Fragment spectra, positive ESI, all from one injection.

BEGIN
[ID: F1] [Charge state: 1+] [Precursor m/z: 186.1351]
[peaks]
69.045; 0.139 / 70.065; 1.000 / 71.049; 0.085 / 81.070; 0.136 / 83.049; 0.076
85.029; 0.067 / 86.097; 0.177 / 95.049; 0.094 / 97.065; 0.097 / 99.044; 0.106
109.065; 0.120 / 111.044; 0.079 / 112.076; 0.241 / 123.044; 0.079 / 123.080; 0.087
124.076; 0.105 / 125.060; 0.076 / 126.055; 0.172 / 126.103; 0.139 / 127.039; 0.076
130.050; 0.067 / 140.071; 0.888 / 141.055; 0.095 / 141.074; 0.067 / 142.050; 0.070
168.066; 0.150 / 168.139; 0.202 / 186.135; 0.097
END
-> By mass alone: 69.045 C3H5N2+. No confident formula. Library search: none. Retention 0.4 min.

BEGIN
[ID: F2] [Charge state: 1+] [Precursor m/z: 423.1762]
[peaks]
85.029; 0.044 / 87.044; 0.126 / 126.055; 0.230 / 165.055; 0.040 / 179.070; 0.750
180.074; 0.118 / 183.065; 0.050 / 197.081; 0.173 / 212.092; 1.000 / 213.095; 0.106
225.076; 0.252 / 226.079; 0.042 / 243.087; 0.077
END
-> Ion formula probably C20H27N2O8+. Estimated probability 0.79. Retention 0.5 min.
Peak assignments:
- 85.029 = C4H5O2+
- 87.044 = C4H7O2+
- 126.055 = C6H8NO2+
- 165.055 = C9H9O3+
- 179.070 = C10H11O3+
- 183.065 = C9H11O4+
- 197.081 = C10H13O4+
- 212.092 = C10H14NO4+
- 225.076 = C11H13O5+
- 243.087 = C11H15O6+

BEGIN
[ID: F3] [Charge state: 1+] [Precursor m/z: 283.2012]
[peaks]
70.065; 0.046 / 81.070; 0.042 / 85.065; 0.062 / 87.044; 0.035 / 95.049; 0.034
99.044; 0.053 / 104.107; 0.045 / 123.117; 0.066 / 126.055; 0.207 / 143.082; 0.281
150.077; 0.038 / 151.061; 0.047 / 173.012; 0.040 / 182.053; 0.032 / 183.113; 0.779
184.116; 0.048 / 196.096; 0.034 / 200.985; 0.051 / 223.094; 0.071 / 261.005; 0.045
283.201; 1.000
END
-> Likely formula C15H26N2O3 ([M+H]+, ion C15H27N2O3+). Estimated probability 0.87. Retention 0.5 min.
Ranked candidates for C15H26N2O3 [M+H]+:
- CC1(C)CC(O)CC(C)(C)N1CCN1C(=O)CCC1=O (in silico): 0.14
- other: 0.86
Peak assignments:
- 70.065 = C4H8N+
- 81.070 = C6H9+
- 85.065 = C5H9O+
- 87.044 = C4H7O2+
- 95.049 = C6H7O+
- 99.044 = C5H7O2+
- 104.107 = C5H14NO+
- 123.117 = C9H15+
- 126.055 = C6H8NO2+
- 143.082 = C6H11N2O2+
- 183.113 = C9H15N2O2+
- 196.096 = C10H14NO3+ loss of C5H13N
- 283.201 = C15H27N2O3+ precursor

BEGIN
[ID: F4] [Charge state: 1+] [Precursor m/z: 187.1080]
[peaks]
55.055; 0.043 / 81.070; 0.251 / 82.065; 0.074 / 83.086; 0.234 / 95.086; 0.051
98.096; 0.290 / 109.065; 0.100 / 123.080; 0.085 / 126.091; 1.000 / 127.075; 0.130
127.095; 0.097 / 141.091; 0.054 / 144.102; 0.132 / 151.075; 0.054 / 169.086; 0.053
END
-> Likely formula C8H14N2O3 ([M+H]+, ion C8H15N2O3+). Estimated probability 0.79. Retention 0.7 min.
Peak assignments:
- 55.055 = C4H7+
- 81.070 = C6H9+
- 82.065 = C5H8N+
- 83.086 = C6H11+
- 95.086 = C7H11+ loss of CH4N2O3
- 98.096 = C6H12N+ loss of C2H3NO3
- 109.065 = C7H9O+ loss of CH6N2O2
- 126.091 = C7H12NO+ loss of CH3NO2
- 127.075 = C7H11O2+ loss of CH4N2O
- 144.102 = C7H14NO2+ loss of HNCO

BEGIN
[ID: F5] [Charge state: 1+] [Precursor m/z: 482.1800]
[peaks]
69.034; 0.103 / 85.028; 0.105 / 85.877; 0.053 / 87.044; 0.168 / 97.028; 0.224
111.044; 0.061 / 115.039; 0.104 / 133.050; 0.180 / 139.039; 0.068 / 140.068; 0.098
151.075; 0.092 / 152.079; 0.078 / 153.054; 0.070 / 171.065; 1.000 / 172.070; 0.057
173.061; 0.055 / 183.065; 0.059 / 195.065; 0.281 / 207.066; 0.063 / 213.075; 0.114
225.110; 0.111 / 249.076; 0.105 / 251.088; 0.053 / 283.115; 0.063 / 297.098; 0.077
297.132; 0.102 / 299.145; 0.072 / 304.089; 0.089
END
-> By mass alone: 115.039 C5H7O3+, 87.044 C4H7O2+, 85.028 C4H5O2+, 69.034 C4H5O+. No confident formula. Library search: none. Retention 1.0 min.

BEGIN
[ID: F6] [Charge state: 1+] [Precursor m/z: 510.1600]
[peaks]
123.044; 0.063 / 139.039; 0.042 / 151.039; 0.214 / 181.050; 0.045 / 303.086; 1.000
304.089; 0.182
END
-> Likely formula C23H24O12 ([M+NH4]+, ion C23H28NO12+). Estimated probability 0.78. Retention 1.0 min.
Peak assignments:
- 123.044 = C7H7O2+
- 139.039 = C7H7O3+
- 151.039 = C8H7O3+
- 181.050 = C9H9O4+
- 303.086 = C16H15O6+

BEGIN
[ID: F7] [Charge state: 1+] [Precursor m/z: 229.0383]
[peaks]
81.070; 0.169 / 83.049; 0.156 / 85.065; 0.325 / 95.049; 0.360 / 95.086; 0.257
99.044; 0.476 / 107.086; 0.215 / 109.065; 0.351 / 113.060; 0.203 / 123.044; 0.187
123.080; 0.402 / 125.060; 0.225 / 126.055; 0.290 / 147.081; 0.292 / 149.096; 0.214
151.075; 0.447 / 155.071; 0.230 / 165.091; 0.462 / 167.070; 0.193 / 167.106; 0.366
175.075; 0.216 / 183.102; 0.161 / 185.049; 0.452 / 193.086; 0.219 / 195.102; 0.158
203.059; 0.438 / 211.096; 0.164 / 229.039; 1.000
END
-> Losses from the precursor: CO2 to 185.049. By mass alone: 81.070 C6H9+. No confident formula. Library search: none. Retention 1.2 min.

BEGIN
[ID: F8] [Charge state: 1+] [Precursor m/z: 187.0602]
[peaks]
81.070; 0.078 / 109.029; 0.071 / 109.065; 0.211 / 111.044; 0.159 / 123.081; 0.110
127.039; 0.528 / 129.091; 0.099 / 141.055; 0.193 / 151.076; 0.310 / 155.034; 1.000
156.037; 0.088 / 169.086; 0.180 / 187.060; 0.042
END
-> Likely formula C8H10O5 ([M+H]+, ion C8H11O5+). Estimated probability 0.79. Retention 1.5 min.
Peak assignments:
- 81.070 = C6H9+
- 109.029 = C6H5O2+ loss of C2H6O3
- 109.065 = C7H9O+ loss of CH2O4
- 111.044 = C6H7O2+ loss of C2H4O3
- 127.039 = C6H7O3+ loss of C2H4O2
- 141.055 = C7H9O3+ loss of CH2O2
- 155.034 = C7H7O4+ loss of CH4O
- 187.060 = C8H11O5+ precursor

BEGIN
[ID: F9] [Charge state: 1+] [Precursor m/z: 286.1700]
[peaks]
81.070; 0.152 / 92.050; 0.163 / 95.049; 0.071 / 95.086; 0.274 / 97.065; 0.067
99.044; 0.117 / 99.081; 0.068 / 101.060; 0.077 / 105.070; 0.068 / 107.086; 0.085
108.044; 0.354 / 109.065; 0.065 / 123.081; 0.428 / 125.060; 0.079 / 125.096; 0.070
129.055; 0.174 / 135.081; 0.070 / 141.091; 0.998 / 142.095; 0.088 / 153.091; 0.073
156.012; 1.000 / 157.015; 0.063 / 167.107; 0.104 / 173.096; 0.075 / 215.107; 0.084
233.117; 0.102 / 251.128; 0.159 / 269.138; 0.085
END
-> By mass alone: 107.086 C8H11+, 105.070 C8H9+, 95.086 C7H11+, 92.050 C6H6N+, 81.070 C6H9+. No confident formula. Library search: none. Retention 2.1 min.

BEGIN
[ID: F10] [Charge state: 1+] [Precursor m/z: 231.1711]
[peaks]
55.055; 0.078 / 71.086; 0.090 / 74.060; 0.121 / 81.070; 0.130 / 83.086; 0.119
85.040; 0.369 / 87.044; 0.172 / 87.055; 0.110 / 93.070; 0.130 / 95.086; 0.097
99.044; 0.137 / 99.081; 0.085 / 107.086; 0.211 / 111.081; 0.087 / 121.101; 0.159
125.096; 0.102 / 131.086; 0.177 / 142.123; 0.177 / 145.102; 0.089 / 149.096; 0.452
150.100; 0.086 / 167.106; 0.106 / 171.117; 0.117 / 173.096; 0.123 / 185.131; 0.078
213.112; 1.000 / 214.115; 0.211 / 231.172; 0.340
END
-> Likely formula C11H22N2O3 ([M+H]+, ion C11H23N2O3+). This scan alone may not settle the call. Estimated probability 0.86. Retention 2.3 min.
Peak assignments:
- 55.055 = C4H7+
- 71.086 = C5H11+
- 74.060 = C3H8NO+
- 81.070 = C6H9+
- 83.086 = C6H11+
- 85.040 = C3H5N2O+
- 87.044 = C4H7O2+
- 87.055 = C3H7N2O+
- 93.070 = C7H9+
- 95.086 = C7H11+
- 99.044 = C5H7O2+
- 99.081 = C6H11O+
- 107.086 = C8H11+
- 111.081 = C7H11O+
- 131.086 = C10H11+
- 142.123 = C8H16NO+ loss of C3H7NO2
- 149.096 = C10H13O+ loss of CH10N2O2
- 167.106 = C10H15O2+ loss of CH8N2O
- 231.172 = C11H23N2O3+ precursor

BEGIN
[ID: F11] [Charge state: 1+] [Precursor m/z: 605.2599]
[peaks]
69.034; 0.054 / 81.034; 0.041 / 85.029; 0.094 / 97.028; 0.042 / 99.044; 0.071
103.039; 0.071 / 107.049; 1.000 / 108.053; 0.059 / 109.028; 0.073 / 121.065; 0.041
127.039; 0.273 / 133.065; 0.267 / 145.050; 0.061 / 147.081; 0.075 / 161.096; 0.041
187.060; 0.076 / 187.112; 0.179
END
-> Ion formula probably C31H41O12+. Estimated probability 0.87. Retention 2.4 min.
Peak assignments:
- 69.034 = C4H5O+
- 81.034 = C5H5O+
- 85.029 = C4H5O2+
- 97.028 = C5H5O2+
- 99.044 = C5H7O2+
- 103.039 = C4H7O3+
- 107.049 = C7H7O+
- 109.028 = C6H5O2+
- 121.065 = C8H9O+
- 127.039 = C6H7O3+
- 133.065 = C9H9O+
- 145.050 = C6H9O4+
- 147.081 = C10H11O+
- 161.096 = C11H13O+
- 187.060 = C8H11O5+
- 187.112 = C13H15O+

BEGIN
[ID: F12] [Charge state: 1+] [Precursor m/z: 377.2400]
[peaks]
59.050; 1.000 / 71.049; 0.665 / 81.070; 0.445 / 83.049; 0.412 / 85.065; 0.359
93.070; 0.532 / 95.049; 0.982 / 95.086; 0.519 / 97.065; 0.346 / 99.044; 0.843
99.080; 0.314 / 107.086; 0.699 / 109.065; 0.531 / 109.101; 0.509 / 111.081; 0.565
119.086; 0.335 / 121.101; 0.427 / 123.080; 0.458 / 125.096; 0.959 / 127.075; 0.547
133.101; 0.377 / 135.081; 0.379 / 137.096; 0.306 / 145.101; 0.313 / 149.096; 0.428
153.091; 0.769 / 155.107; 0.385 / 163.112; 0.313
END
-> By mass alone: 145.101 C11H13+, 133.101 C10H13+, 119.086 C9H11+, 109.101 C8H13+, 107.086 C8H11+, 95.086 C7H11+, 93.070 C7H9+, 81.070 C6H9+, 71.049 C4H7O+, 59.050 C3H7O+. Ranked ion formulas (unconfirmed): C16H33N4O6+ (score 0.21, explains 100%). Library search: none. Retention 2.6 min.

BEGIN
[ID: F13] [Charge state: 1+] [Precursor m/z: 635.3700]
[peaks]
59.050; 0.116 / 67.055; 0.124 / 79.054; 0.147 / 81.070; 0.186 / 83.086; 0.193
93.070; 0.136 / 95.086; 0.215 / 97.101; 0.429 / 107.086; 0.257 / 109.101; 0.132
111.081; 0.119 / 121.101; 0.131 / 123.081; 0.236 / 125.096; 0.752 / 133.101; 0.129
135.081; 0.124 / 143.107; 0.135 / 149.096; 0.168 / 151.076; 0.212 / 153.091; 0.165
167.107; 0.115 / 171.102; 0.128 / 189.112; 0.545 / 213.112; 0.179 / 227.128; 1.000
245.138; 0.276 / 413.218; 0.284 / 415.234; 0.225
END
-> By mass alone: 133.101 C10H13+, 109.101 C8H13+, 107.086 C8H11+, 97.101 C7H13+, 95.086 C7H11+, 93.070 C7H9+, 83.086 C6H11+, 81.070 C6H9+, 79.054 C6H7+, 67.055 C5H7+, 59.050 C3H7O+. Ranked ion formulas (unconfirmed): C35H56O8P+ (score 0.20, explains 100%). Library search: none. Retention 3.2 min.

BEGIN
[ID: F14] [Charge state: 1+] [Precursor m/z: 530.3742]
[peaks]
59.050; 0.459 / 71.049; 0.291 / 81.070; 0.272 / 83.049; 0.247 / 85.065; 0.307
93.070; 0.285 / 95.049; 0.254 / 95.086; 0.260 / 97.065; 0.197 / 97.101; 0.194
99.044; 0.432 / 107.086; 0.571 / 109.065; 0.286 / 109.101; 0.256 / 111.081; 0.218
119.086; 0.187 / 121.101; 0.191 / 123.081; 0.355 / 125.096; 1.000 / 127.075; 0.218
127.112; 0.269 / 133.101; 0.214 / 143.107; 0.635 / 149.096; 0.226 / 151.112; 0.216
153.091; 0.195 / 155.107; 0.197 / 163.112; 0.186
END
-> By mass alone: 133.101 C10H13+, 119.086 C9H11+, 109.101 C8H13+, 107.086 C8H11+, 97.101 C7H13+, 95.086 C7H11+, 93.070 C7H9+, 81.070 C6H9+, 71.049 C4H7O+, 59.050 C3H7O+. No confident formula. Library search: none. Retention 3.3 min.

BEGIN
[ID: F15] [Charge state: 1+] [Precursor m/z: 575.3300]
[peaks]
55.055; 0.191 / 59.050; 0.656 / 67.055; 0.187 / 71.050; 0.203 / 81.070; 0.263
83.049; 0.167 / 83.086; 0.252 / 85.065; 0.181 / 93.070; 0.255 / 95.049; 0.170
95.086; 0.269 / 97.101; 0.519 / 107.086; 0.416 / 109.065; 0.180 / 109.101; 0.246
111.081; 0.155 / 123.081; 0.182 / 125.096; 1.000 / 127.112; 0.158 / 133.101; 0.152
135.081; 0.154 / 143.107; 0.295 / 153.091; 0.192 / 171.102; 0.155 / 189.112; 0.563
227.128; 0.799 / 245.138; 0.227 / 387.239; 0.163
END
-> By mass alone: 133.101 C10H13+, 109.101 C8H13+, 107.086 C8H11+, 97.101 C7H13+, 95.086 C7H11+, 93.070 C7H9+, 83.086 C6H11+, 81.070 C6H9+, 71.050 C4H7O+, 67.055 C5H7+, 59.050 C3H7O+, 55.055 C4H7+. No confident formula. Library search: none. Retention 3.6 min.

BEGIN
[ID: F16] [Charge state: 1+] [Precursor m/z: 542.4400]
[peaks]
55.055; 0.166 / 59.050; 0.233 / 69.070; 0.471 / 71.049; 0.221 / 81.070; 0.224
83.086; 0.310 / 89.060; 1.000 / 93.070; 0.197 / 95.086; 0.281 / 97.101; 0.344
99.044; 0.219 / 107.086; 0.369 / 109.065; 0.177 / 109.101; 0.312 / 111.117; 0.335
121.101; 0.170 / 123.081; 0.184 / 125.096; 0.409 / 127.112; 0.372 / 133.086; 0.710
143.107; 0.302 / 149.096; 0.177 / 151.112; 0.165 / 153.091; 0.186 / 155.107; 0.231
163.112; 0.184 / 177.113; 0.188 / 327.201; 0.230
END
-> By mass alone: 111.117 C8H15+, 109.101 C8H13+, 107.086 C8H11+, 97.101 C7H13+, 95.086 C7H11+, 93.070 C7H9+, 89.060 C4H9O2+, 83.086 C6H11+, 81.070 C6H9+, 71.049 C4H7O+, 69.070 C5H9+, 59.050 C3H7O+, 55.055 C4H7+. No confident formula. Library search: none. Retention 3.6 min.

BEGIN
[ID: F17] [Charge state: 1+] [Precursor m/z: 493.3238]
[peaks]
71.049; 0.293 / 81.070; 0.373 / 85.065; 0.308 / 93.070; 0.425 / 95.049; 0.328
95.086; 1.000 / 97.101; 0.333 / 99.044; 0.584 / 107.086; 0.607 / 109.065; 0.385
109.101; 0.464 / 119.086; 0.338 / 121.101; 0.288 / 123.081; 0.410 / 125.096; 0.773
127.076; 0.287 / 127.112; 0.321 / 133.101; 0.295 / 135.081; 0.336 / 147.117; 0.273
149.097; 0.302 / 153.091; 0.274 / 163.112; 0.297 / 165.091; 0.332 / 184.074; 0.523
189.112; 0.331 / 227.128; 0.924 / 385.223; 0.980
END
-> By mass alone: 149.097 C10H13O+, 147.117 C11H15+, 133.101 C10H13+, 119.086 C9H11+, 109.101 C8H13+, 107.086 C8H11+, 97.101 C7H13+, 95.086 C7H11+, 93.070 C7H9+, 81.070 C6H9+. No confident formula. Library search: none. Retention 3.7 min.

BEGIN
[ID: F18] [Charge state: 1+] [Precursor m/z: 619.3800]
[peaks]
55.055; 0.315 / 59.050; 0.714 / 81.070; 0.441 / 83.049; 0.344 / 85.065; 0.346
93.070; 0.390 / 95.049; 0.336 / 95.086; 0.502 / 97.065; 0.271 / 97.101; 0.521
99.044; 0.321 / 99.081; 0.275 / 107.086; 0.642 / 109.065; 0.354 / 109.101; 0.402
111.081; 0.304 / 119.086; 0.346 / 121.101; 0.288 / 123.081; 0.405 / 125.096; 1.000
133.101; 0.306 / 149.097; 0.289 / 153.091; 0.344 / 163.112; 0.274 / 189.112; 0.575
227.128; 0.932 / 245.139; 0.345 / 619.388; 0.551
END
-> By mass alone: 149.097 C10H13O+, 133.101 C10H13+, 119.086 C9H11+, 109.101 C8H13+, 107.086 C8H11+, 97.101 C7H13+, 95.086 C7H11+, 93.070 C7H9+, 85.065 C5H9O+, 81.070 C6H9+, 59.050 C3H7O+, 55.055 C4H7+. Ranked ion formulas (unconfirmed): C42H51O4+ (score 0.13, explains 96%); C33H56NaO9+ (score 0.09, explains 100%). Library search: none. Retention 3.8 min.

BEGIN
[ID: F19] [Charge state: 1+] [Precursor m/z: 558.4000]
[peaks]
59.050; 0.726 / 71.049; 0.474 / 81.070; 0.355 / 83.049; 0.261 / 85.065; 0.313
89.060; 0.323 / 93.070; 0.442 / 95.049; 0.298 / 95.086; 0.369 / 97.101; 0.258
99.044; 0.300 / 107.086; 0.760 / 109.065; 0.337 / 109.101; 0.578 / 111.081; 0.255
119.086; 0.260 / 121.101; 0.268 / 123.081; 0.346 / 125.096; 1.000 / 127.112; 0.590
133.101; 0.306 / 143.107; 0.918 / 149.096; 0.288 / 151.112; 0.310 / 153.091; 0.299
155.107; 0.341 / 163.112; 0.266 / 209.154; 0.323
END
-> Likely formula C30H52O8 ([M+NH4]+, ion C30H56NO8+). This ion alone may not settle the call. Estimated probability 0.73. Retention 3.8 min.
Peak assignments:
- 59.050 = C3H7O+
- 71.049 = C4H7O+
- 81.070 = C6H9+
- 83.049 = C5H7O+
- 85.065 = C5H9O+
- 93.070 = C7H9+
- 95.049 = C6H7O+
- 95.086 = C7H11+
- 97.101 = C7H13+
- 99.044 = C5H7O2+
- 107.086 = C8H11+
- 109.065 = C7H9O+
- 109.101 = C8H13+
- 111.081 = C7H11O+
- 119.086 = C9H11+
- 127.112 = C8H15O+
- 133.101 = C10H13+
- 143.107 = C8H15O2+
- 149.096 = C10H13O+
- 151.112 = C10H15O+
- 153.091 = C9H13O2+
- 155.107 = C9H15O2+
- 163.112 = C11H15O+
- 209.154 = C13H21O2+

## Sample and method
Organism: Homo sapiens
Mass spectrometer: Q Exactive
Study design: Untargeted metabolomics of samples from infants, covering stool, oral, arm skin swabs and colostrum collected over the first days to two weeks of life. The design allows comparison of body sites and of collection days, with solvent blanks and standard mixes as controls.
Sample metadata: extract: ethanol-water (9:1); time: day 1; material: oral cavity swab; method: C18 reverse phase, positive ESI, Q Exactive
